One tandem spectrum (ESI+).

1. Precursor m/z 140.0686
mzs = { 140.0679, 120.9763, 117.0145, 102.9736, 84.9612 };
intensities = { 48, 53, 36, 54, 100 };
Ion formula probably C5H11NNaO2+. Another ion of the same compound would help confirm this. Much of the strong signal is not assigned to this ion. Retention time: 5.9 min.

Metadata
Source: Homo sapiens
Instrument: maXis
Sample: material: skin swab, Arm; treatment: common beauty products applied; clinical group: healthy; method: C18 positive ESI, maXis Q-TOF; time: week 6.5
Project: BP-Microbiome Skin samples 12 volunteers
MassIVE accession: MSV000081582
